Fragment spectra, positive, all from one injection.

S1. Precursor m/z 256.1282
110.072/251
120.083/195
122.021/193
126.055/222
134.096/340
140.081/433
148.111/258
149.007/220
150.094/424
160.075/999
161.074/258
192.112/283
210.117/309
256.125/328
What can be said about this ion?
Neutral losses: CH2O2 + H2O to 192.112, C6H10O4 to 110.072. RT = 1.0 min

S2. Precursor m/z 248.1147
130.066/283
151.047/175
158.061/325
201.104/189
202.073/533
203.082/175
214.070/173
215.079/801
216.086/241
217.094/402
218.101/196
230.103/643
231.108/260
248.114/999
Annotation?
Neutral losses: H2O to 230.103, C2H6O to 202.073. RT = 1.1 min

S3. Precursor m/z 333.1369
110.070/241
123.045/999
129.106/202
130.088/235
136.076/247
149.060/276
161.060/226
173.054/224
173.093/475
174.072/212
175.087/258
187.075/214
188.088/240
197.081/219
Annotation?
By mass alone: 173.054 C6H9N2O4+. RT = 1.1 min

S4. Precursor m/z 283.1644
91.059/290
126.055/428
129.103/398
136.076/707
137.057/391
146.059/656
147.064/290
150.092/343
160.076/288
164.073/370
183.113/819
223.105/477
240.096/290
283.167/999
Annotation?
Formula candidates: C14H23N2O4+ 0.33. RT = 1.2 min

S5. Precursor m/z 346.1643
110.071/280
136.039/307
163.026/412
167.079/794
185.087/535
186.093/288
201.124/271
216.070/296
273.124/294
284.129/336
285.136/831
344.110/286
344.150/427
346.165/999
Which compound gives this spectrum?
Tentative composition C19H24NO5+. This scan alone may not settle the call. RT = 1.3 min.
Assigned peaks: 136.039 C7H6NO2+ | 186.093 C12H12NO+ | 284.129 C17H18NO3+ loss of C2H6O2 | 346.165 C19H24NO5+ (precursor)

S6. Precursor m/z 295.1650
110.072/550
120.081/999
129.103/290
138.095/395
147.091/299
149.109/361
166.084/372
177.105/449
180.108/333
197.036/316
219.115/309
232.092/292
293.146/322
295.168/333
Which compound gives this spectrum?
Tentative composition C15H23N2O4+. This scan alone may not settle the call. RT = 1.3 min

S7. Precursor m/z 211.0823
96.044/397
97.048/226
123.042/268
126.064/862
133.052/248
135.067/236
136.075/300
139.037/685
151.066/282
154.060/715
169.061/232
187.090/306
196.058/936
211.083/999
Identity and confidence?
Tentatively 1,3,7-trimethyluric acid, Cn1c(=O)c2c(nc(O)n2C)n(C)c1=O (C8H10N4O3, [M+H]+). RT = 1.4 min.
Assigned peaks: 96.044 C5H6NO+ | 133.052 C6H5N4+ loss of C2H6O3 | 135.067 C6H7N4+ loss of C2H4O3 | 154.060 C6H8N3O2+ loss of C2H3NO | 169.061 C7H9N2O3+ loss of CH2N2 | 211.083 C8H11N4O3+ (precursor)
Candidates for C8H10N4O3 [M+H]+, with the chance of each: 1,3,7-trimethyluric acid, Cn1c(=O)c2c(nc(O)n2C)n(C)c1=O 58% | 1,3,9-trimethyluric acid, Cn1c(=O)c2[nH]c(=O)n(C)c2n(C)c1=O 9% | 1,7,9-trimethyl-3H-purine-2,6,8-trione, Cn1c(=O)[nH]c2c(c1=O)n(C)c(=O)n2C 8% | not listed 25%

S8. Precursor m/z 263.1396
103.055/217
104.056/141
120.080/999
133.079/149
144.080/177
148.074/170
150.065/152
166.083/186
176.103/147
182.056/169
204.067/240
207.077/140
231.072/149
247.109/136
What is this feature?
Neutral losses: C4H8 to 207.077, C3H9N to 204.067. Formula candidates: C14H19N2O3+ 0.43. RT = 1.4 min

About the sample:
Species: Homo sapiens
Mass spectrometer: maXis
Study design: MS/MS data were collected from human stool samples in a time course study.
Method: maXis instrument, MS/MS
Material: stool
Project: Human Stool Study from Human Stool
MassIVE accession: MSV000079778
